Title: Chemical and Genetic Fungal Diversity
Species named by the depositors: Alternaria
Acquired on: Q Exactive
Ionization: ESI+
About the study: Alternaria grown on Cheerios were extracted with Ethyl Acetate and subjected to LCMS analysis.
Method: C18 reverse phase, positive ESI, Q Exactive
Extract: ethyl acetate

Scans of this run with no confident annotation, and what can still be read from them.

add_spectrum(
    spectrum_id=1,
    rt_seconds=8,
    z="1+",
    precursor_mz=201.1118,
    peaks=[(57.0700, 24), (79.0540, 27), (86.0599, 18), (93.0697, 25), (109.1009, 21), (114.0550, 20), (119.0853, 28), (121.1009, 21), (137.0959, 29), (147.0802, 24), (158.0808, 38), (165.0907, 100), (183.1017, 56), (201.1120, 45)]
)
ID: Likely formula C10H16O4 ([M+H]+, ion C10H17O4+).
Annotated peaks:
- m/z 57.0700 C4H9+
- m/z 79.0540 C6H7+
- m/z 93.0697 C7H9+
- m/z 109.1009 C8H13+
- m/z 119.0853 C9H11+
- m/z 121.1009 C9H13+
- m/z 137.0959 C9H13O+
- m/z 147.0802 C10H11O+
- m/z 165.0907 C10H13O2+
- m/z 183.1017 C10H15O3+
- m/z 201.1120 precursor

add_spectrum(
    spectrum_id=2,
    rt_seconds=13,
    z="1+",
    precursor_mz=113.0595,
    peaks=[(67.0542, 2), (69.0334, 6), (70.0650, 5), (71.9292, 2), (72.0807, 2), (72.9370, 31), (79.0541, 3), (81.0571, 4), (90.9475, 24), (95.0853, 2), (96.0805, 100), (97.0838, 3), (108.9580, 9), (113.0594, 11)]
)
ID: Composition C6H9O2+; not identified further. This scan alone may not settle the call. Some main peaks are unassigned, so the spectrum may be mixed.

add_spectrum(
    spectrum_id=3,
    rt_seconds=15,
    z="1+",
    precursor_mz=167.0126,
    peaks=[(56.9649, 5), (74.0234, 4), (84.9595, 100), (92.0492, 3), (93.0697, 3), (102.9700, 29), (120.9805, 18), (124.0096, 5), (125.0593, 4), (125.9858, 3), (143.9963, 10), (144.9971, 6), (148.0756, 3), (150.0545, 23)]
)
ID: Probably not a sample metabolite as such: calcium adduct ion, CaC5H7N2O2+. This scan alone may not settle the call.

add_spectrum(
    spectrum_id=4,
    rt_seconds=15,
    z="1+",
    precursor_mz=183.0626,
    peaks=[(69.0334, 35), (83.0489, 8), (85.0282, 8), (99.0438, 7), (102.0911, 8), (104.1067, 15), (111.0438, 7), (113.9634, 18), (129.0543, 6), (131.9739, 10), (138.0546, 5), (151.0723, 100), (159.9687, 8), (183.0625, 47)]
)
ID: Ion formula probably C7H12NaO4+. This scan alone may not settle the call.

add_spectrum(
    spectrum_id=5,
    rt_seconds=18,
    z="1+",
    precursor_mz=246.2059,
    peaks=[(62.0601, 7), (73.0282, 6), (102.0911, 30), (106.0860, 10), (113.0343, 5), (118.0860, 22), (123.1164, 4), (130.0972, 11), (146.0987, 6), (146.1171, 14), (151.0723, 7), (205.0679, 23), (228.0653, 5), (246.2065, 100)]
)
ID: Likely formula C13H27NO3 ([M+H]+, ion C13H28NO3+).
Annotated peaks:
- m/z 62.0601 C2H8NO+
- m/z 73.0282 C3H5O2+
- m/z 102.0911 C5H12NO+
- m/z 106.0860 C4H12NO2+
- m/z 118.0860 C5H12NO2+
- m/z 123.1164 C9H15+
- m/z 146.1171 C7H16NO2+
- m/z 246.2065 precursor
Candidates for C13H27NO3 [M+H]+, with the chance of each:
- 0.13 CC1(C)CC(O)CC(C)(C)N1CCOCCO (in silico)
- 0.04 CC1CC(C)C(CN(CCO)CCO)C(O)C1
- 0.83 other

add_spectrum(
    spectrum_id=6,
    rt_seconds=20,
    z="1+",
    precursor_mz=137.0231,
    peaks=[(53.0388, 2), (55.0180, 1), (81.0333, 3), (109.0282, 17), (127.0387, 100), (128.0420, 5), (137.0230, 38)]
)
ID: Composition C7H5O3+; not identified further. Some main peaks are unassigned, so the spectrum may be mixed.

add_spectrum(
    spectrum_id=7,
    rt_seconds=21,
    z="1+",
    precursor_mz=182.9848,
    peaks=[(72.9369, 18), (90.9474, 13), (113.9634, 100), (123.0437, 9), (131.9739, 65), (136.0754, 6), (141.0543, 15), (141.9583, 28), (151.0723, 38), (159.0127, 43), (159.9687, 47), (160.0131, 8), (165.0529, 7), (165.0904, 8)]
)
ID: Probably not a sample metabolite as such: iron adduct ion, FeC5H7N2O2+.

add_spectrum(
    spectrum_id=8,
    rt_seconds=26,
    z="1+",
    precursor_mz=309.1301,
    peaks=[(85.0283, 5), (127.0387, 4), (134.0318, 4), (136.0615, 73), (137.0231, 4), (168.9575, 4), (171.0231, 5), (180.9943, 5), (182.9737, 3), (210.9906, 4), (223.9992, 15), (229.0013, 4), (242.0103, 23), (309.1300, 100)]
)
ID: Likely formula C12H16N6O4 ([M+H]+, ion C12H17N6O4+).
Annotated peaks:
- m/z 85.0283 C4H5O2+
- m/z 127.0387 C6H7O3+
- m/z 136.0615 C5H6N5+
- m/z 137.0231 C7H5O3+
- m/z 309.1300 precursor
Candidates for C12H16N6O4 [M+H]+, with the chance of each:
- 0.27 NECA, CCNC(=O)C1OC(n2cnc3c(N)ncnc32)C(O)C1O
- 0.03 CC(=N)OCC1OC(n2cnc3c(N)ncnc32)C(O)C1O (in silico)
- 0.70 other
